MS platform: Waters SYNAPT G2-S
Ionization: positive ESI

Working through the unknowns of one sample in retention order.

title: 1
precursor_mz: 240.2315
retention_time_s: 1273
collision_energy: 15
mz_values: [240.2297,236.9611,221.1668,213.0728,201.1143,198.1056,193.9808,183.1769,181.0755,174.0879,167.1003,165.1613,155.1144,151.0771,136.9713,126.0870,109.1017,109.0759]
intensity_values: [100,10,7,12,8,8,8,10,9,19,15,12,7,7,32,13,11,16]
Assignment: Best ion formula, uncertain: C15H30NO+. This scan alone may not settle the call.

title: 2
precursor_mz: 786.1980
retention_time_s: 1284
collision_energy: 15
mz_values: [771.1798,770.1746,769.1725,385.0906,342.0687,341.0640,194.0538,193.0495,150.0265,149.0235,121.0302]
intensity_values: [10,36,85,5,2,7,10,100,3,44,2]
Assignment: Best ion formula, uncertain: C40H36NO16+.
Peaks:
m/z 385.0906 C20H17O8+
m/z 341.0640 C18H13O7+

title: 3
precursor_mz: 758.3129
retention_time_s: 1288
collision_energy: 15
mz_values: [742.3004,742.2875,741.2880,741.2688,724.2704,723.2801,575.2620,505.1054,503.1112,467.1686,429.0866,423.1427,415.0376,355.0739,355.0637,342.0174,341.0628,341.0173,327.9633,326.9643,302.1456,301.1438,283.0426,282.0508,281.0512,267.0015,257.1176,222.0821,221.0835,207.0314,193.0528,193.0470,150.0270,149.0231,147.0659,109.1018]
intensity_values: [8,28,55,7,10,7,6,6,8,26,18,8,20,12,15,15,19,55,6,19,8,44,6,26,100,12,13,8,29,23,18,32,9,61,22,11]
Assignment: Losses from the precursor: NH3 to 741.2880. Low-mass fragments fit 109.1018 C8H13+. Formula: undetermined. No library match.

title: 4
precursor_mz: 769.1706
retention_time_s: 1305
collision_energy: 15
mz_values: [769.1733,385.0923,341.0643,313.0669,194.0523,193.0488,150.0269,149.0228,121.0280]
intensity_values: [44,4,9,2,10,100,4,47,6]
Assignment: Tentatively O=C1OCCOC(=O)c2ccc(cc2)C(=O)OCCOC(=O)c2ccc(cc2)C(=O)OCCOC(=O)c2ccc(cc2)C(=O)OCCOC(=O)c2ccc1cc2 (C40H32O16, [M+H]+).
Peaks:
m/z 769.1733 C40H33O16+ (precursor)
m/z 385.0923 C20H17O8+
m/z 341.0643 C18H13O7+
Chance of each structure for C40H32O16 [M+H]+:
O=C1OCCOC(=O)c2ccc(cc2)C(=O)OCCOC(=O)c2ccc(cc2)C(=O)OCCOC(=O)c2ccc(cc2)C(=O)OCCOC(=O)c2ccc1cc2, p=54%
none of these, p=46%

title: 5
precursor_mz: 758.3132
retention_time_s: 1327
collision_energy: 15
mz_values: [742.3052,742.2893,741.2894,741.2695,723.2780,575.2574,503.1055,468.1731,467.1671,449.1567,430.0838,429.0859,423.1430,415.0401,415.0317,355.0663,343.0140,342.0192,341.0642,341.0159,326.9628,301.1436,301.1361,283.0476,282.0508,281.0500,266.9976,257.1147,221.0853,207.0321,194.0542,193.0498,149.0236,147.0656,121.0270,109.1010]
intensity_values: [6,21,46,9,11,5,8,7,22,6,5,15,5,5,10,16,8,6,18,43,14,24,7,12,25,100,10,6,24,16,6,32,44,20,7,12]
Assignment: Losses from the precursor: NH3 to 741.2894, H2O + NH3 to 723.2780. Low-mass fragments fit 109.1010 C8H13+. Formula: undetermined. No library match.

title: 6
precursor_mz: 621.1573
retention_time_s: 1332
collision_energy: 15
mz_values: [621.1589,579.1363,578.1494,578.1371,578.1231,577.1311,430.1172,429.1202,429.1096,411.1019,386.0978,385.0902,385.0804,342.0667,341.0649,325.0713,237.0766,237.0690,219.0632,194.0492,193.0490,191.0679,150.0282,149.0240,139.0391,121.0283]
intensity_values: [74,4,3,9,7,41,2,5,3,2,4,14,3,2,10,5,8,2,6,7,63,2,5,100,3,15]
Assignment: Tentatively O=C1OCCOCCOC(=O)c2ccc(cc2)C(=O)OCCOC(=O)c2ccc(cc2)C(=O)OCCOC(=O)c2ccc1cc2 (C32H28O13, [M+H]+).
Peaks:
m/z 621.1589 C32H29O13+ (precursor)
m/z 385.0902 C20H17O8+
m/z 341.0649 C18H13O7+
m/z 325.0713 C18H13O6+
m/z 237.0766 C12H13O5+
Chance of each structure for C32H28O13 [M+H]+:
O=C1OCCOCCOC(=O)c2ccc(cc2)C(=O)OCCOC(=O)c2ccc(cc2)C(=O)OCCOC(=O)c2ccc1cc2, p=56%
none of these, p=44%

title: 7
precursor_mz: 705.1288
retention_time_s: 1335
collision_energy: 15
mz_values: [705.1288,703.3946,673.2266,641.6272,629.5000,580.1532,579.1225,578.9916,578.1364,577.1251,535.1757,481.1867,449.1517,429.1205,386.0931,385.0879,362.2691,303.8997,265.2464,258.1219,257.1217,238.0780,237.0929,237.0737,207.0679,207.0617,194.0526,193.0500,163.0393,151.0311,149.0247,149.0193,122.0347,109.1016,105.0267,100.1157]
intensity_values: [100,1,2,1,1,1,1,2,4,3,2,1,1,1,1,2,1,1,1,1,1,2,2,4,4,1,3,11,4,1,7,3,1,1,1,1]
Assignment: Low-mass fragments fit 122.0347 C5H4N3O+, 109.1016 C8H13+. Formula: undetermined. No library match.

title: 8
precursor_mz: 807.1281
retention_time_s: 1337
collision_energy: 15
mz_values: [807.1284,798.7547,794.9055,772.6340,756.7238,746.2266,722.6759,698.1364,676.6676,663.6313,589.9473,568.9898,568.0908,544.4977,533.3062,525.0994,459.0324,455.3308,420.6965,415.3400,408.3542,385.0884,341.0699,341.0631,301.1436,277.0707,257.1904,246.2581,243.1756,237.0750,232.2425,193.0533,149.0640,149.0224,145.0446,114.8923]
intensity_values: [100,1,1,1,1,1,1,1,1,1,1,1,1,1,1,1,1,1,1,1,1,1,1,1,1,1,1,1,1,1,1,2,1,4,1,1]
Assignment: Best ion formula, uncertain: C40H32KO16+. Another ion of the same compound would help confirm this.

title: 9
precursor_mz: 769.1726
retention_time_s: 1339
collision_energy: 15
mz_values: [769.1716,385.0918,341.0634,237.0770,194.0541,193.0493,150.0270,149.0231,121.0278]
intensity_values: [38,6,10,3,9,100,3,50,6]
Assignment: Tentatively O=C1OCCOC(=O)c2ccc(cc2)C(=O)OCCOC(=O)c2ccc(cc2)C(=O)OCCOC(=O)c2ccc(cc2)C(=O)OCCOC(=O)c2ccc1cc2 (C40H32O16, [M+H]+).
Peaks:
m/z 769.1716 C40H33O16+ (precursor)
m/z 385.0918 C20H17O8+
Chance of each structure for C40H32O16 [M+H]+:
O=C1OCCOC(=O)c2ccc(cc2)C(=O)OCCOC(=O)c2ccc(cc2)C(=O)OCCOC(=O)c2ccc(cc2)C(=O)OCCOC(=O)c2ccc1cc2, p=54%
none of these, p=46%

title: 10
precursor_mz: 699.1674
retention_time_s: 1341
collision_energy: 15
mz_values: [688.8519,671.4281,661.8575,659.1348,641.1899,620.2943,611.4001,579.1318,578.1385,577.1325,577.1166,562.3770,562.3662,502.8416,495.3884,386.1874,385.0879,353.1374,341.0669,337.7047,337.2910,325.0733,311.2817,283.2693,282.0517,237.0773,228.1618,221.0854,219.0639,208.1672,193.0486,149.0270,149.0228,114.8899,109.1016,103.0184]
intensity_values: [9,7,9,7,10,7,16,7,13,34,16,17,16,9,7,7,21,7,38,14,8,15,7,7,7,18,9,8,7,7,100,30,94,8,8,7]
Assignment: Best ion formula, uncertain: C37H31O14+.
Peaks:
m/z 577.1325 C30H25O12+ loss of C7H6O2
m/z 353.1374 C21H21O5+
m/z 341.0669 C18H13O7+
m/z 109.1016 C8H13+
Chance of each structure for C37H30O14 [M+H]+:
O=C(O)c1ccc(C(=O)OCCOC(=O)c2ccc(C(=O)OCCOC(=O)c3ccc(C(=O)OCCOC(=O)c4ccccc4)cc3)cc2)cc1, p=35%
none of these, p=65%

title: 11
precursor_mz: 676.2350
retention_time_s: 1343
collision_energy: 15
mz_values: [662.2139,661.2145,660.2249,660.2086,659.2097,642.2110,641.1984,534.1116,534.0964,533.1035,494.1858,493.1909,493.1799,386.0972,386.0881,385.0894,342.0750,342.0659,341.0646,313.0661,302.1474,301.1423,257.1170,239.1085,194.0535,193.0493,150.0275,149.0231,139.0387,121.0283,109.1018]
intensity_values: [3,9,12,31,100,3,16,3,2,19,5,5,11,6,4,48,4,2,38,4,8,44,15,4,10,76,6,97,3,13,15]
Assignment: Losses from the precursor: NH3 to 659.2097. Low-mass fragments fit 109.1018 C8H13+. Ranked ion formulas (unconfirmed): C28H42N3O14S+ 0.14. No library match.

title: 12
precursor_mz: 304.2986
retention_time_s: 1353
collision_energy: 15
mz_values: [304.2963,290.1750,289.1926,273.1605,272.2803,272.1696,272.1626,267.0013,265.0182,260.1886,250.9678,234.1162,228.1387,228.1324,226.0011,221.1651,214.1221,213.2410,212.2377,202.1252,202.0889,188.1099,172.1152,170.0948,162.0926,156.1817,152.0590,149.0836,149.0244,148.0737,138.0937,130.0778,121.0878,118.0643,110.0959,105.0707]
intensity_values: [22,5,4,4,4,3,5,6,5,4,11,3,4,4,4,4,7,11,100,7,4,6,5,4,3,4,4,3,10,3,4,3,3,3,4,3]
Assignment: Tentatively Benzododecinium, CCCCCCCCCCCC[N+](C)(C)Cc1ccccc1 or a related isomer (C21H38N, [M]+). Likely class: Benzene and substituted derivatives.
Peaks:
m/z 304.2963 C21H38N+ (precursor)
m/z 212.2377 C14H30N+ loss of C7H8
m/z 110.0959 C7H12N+ loss of C14H26
Chance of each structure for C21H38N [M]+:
Benzododecinium, CCCCCCCCCCCC[N+](C)(C)Cc1ccccc1, p=56%
none of these, p=44%

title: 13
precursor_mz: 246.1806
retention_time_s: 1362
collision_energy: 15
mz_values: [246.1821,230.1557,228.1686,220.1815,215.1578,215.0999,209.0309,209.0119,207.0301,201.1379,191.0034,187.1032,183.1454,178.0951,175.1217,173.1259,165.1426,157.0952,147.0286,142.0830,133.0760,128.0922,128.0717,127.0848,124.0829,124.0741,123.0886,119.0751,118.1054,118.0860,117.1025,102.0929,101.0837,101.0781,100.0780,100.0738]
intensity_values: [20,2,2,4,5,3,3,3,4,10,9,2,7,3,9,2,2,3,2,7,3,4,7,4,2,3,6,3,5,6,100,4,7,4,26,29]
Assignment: Low-mass fragments fit 118.0860 C5H12NO2+, 117.1025 C5H13N2O+. Ranked ion formulas (unconfirmed): C11H24N3O3+ 0.09. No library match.

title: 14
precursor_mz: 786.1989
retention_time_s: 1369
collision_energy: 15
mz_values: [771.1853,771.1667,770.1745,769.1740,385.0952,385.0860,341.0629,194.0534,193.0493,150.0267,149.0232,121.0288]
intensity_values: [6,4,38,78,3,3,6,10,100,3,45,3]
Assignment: Best ion formula, uncertain: C40H36NO16+.
Peaks:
m/z 769.1740 C40H33O16+ loss of NH3

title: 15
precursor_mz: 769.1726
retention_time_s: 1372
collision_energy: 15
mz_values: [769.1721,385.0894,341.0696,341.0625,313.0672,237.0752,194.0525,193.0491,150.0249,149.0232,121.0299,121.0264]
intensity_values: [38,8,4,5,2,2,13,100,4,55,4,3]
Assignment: Best ion formula, uncertain: C40H33O16+. Another ion of the same compound would help confirm this.

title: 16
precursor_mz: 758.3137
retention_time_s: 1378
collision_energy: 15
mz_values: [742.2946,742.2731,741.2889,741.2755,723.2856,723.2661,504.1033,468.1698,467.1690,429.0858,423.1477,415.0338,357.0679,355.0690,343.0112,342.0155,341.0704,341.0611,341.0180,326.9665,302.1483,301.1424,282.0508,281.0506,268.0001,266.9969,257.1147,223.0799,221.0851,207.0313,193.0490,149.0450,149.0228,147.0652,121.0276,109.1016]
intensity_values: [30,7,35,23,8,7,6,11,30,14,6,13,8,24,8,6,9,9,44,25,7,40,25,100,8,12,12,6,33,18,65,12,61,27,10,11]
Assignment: Losses from the precursor: NH3 to 741.2889. Low-mass fragments fit 109.1016 C8H13+. Formula: undetermined. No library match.
